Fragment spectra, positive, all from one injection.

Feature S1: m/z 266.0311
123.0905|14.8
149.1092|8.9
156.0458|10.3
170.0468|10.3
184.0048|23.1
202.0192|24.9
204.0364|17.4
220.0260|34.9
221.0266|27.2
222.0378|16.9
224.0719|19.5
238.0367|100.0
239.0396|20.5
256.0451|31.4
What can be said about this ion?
No annotation. Eluted at 194 s.

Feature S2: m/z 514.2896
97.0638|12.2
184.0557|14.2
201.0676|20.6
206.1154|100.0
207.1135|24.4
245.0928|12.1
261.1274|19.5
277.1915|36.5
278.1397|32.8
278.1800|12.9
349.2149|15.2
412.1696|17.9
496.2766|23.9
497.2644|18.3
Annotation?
Ranked ion formulas (unconfirmed): C28H40N3O6+ (87% of fragment height). Top candidate: [M+H]+ of C28H39N3O6. If C28H40N3O6+: fragments: 496.2766 C28H38N3O5+, 412.1696 C23H26NO6+, 277.1915 C21H25+, 245.0928 C18H13O+, 207.1135 C16H15+, 206.1154 C12H16NO2+, 201.0676 C16H9+, 97.0638 C6H9O+. Mass differences fit H2O to 496.2766. Eluted at 205 s.

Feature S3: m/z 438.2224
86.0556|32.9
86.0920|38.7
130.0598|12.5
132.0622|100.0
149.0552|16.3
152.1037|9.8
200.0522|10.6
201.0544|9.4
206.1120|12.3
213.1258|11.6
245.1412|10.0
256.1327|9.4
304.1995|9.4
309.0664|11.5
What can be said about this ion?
Ion formula probably C21H32N3O7+. Eluted at 213 s.

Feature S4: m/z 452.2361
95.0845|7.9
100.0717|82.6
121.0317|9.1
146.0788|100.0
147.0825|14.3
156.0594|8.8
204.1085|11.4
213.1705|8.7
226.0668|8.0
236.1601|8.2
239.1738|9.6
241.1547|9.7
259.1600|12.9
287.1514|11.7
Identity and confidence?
By mass alone: 146.0788 C6H12NO3+, 95.0845 C7H11+. Eluted at 214 s.

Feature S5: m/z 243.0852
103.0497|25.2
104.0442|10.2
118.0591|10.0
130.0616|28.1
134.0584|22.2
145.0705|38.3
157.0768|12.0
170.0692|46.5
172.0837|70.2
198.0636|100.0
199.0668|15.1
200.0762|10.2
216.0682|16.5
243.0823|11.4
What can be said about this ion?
Ion formula probably C12H11N4O2+. This spectrum alone may not be enough to confirm it. Eluted at 233 s.

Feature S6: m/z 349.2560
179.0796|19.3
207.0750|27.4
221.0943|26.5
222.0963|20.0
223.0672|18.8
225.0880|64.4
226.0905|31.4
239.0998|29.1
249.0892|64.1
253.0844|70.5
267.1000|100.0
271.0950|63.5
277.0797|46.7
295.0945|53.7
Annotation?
No annotation. Eluted at 244 s.

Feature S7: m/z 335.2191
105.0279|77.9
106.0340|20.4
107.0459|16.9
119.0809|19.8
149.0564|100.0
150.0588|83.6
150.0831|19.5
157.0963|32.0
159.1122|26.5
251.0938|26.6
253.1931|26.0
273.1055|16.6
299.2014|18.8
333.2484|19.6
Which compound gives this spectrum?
Ion formula probably C20H31O4+. This spectrum alone may not be enough to confirm it. Some main peaks are unassigned, so the spectrum may be mixed. Eluted at 246 s.

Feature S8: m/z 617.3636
86.0880|12.7
197.1248|17.9 = C8H15N5O+•
214.1501|37.6
224.1371|13.8 = C11H18N3O2+
242.1467|82.0 = C11H20N3O3+
263.1348|100.0
264.1400|10.8
265.1460|10.8 = C9H21N4O5+
307.1008|13.1 = C13H15N4O5+
337.0995|20.3
355.2347|26.5 = C22H31N2O2+
365.1381|12.0
376.2197|17.0 = C20H30N3O4+
599.3500|11.9 = C31H47N6O6+ (H2O lost)
What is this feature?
Ion C31H49N6O7+, likely [M+H]+ of C31H48N6O7; structure open. A better scan would help confirm this. Confidence 0.88. Eluted at 260 s.

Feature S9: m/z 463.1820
120.0757|7.2
125.0928|6.7 = C6H14NaO+
145.0232|13.4 = C4H5N2O4+
180.0995|11.7 = C10H14NO2+
183.1202|9.6
198.0853|6.9
199.1067|7.6
314.2216|7.1
357.1686|7.1
365.1320|7.4
405.1711|7.0
406.1719|7.2 = C23H27NaO5+•
461.1779|7.7
463.1809|100.0
Identity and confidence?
[M+Na]+ of C24H28N2O6; best candidate, uncertain: Diferuloyl putrescine, COc1cc(C=CC(=O)NCCCCNC(=O)C=Cc2ccc(O)c(OC)c2)ccc1O. Confidence 0.51. Eluted at 263 s.
Candidates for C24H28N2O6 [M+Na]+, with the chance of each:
Diferuloyl putrescine, COc1cc(C=CC(=O)NCCCCNC(=O)C=Cc2ccc(O)c(OC)c2)ccc1O, p=0.51
COc1cc(C=CC(=O)N(CCCCN)C(=O)C=Cc2ccc(O)c(OC)c2)ccc1O, p=0.05
other, p=0.44

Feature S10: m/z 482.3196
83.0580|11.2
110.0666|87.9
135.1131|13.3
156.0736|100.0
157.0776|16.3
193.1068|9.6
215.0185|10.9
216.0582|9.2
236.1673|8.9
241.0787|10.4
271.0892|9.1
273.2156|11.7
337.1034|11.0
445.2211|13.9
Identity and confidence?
Unassigned. Eluted at 272 s.

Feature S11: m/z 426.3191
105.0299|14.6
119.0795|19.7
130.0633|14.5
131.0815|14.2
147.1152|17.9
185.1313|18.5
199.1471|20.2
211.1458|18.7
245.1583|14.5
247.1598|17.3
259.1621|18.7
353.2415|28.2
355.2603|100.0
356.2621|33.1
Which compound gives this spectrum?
[M+NH4]+ of C24H40O5; best candidate, uncertain: cholic acid, CC(CCC(=O)O)C1CCC2C3C(O)CC4CC(O)CCC4(C)C3CC(O)C12C. Some main peaks are unassigned, so the spectrum may be mixed. Eluted at 326 s.

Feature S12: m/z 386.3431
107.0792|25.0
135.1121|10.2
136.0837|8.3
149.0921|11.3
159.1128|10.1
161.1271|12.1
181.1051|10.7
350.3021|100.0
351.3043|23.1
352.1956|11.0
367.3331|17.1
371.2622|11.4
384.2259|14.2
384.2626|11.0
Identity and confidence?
By mass alone: 107.0792 C3H11N2O2+. Eluted at 326 s.

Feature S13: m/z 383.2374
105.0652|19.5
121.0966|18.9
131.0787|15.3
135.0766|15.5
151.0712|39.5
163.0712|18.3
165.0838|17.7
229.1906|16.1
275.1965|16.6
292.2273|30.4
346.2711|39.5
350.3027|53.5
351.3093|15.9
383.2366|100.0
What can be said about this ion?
No confident match or formula. Eluted at 327 s.

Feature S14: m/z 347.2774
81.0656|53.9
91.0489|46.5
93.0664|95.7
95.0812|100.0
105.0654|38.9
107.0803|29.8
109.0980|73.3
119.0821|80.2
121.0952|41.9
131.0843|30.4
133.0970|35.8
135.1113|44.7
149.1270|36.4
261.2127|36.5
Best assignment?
By mass alone: 131.0843 C10H11+, 121.0952 C4H13N2O2+. Eluted at 333 s.

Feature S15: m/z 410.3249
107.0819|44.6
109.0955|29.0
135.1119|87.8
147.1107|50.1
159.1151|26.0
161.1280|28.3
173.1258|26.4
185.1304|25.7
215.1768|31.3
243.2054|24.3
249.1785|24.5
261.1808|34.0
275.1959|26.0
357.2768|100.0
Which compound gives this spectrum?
Ion formula C24H44NO4+; adduct and structure open. Some main peaks are unassigned, so the spectrum may be mixed. Eluted at 346 s.

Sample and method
Species: Mus musculus
MS platform: maXis
Sample: strain: C57BL/6NHsd; material: feces
Title: Letrozole Treated Mice Fecal Metabolome
MassIVE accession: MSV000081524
